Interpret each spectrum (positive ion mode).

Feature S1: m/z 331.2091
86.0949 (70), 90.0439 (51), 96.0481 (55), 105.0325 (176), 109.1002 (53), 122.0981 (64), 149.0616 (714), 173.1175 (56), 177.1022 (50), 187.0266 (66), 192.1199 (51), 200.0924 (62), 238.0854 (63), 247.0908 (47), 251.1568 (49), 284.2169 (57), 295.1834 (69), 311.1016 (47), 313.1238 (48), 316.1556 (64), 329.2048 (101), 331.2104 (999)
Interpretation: Small ions: 122.0981 C8H12N+, 86.0949 C5H12N+. Eluted at 3.3 min.

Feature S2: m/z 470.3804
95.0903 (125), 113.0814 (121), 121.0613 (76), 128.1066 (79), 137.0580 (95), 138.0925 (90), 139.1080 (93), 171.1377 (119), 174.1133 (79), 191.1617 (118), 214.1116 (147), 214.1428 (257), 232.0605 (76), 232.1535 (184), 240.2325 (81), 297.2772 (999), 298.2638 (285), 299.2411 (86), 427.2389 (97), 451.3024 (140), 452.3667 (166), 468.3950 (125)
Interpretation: Not annotated. Eluted at 8.0 min.

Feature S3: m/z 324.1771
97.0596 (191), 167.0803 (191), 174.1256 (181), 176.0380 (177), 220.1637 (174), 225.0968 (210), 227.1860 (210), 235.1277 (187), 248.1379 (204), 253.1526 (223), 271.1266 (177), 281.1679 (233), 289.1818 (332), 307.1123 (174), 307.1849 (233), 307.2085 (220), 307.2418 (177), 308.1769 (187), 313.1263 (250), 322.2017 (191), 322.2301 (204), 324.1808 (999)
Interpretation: Tentative composition C15H27NNaO5+. Another ion of the same compound would help confirm this. Some main peaks are unassigned, so the spectrum may be mixed. Eluted at 3.7 min.

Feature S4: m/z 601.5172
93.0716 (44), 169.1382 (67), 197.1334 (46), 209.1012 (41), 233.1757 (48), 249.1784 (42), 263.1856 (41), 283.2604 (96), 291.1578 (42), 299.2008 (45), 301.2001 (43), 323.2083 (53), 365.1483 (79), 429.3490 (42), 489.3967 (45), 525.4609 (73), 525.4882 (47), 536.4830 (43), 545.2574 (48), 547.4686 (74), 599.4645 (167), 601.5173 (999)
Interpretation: Small ions: 93.0716 C7H9+. Eluted at 9.0 min.

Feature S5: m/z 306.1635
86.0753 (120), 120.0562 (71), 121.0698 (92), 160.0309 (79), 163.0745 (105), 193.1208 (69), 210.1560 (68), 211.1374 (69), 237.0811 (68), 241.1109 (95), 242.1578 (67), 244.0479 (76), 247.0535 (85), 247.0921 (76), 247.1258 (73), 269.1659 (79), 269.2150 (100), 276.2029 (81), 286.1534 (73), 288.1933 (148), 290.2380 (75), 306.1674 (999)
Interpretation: Tentative composition C15H25NNaO4+. Another ion of the same compound would help confirm this. Eluted at 3.5 min.

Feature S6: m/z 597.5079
97.1009 (43, C7H13+), 111.1190 (47), 133.0824 (97), 141.1246 (44), 173.1186 (43, C9H17O3+), 175.1423 (46), 179.1449 (47, C12H19O+), 245.2245 (164, C18H29+), 263.2346 (284, C18H31O+), 264.2371 (52), 271.2614 (45, C17H35O2+), 281.2467 (938, C18H33O2+), 282.2516 (173), 283.1747 (43), 297.2508 (48), 299.2577 (999, C18H35O3+), 300.2619 (227), 415.2515 (104), 561.4768 (48), 579.4993 (133, C36H67O5+ (loss of H2O)), 580.4987 (72), 595.2423 (72)
Interpretation: Tentative composition C36H69O6+. Eluted at 6.8 min.

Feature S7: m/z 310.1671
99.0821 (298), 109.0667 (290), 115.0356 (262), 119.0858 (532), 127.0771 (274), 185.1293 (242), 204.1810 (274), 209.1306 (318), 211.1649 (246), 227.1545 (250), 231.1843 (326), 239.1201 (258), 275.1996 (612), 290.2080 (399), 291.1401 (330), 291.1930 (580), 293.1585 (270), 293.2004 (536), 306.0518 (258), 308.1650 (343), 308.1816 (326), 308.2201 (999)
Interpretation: Small ions: 127.0771 C7H11O2+, 99.0821 C6H11O+. Eluted at 3.4 min.

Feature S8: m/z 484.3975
107.0845 (207, C8H11+), 125.1185 (106), 131.0974 (103), 139.0471 (116), 147.1146 (113), 170.0977 (245, C12H12N+), 170.1196 (749), 171.1259 (312), 228.1556 (849), 229.1297 (153), 239.2325 (142), 244.1509 (101), 246.1718 (224, C12H24NO4+), 256.2579 (103), 297.2788 (999, C19H37O2+), 298.2750 (245, C18H36NO2+), 304.2993 (118, C21H38N+), 312.3246 (119, C20H42NO+), 323.2903 (362), 419.2348 (109), 466.3542 (162), 484.3932 (387)
Interpretation: Tentative composition C28H54NO5+. Eluted at 8.2 min.

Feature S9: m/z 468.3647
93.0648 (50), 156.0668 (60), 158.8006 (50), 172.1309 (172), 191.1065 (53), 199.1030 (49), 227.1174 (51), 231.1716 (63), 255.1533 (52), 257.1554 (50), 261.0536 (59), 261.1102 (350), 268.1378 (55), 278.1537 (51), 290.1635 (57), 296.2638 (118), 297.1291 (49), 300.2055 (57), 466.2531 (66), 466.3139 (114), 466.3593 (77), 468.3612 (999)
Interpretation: Not annotated. Eluted at 4.7 min.

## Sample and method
Source: Homo sapiens
Acquired on: maXis
Clinical group: deceased
Method: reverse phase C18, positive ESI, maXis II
Material: skin swab
Treatment: decomposition of donor body outdoors
Extract: 80% methanol
Study: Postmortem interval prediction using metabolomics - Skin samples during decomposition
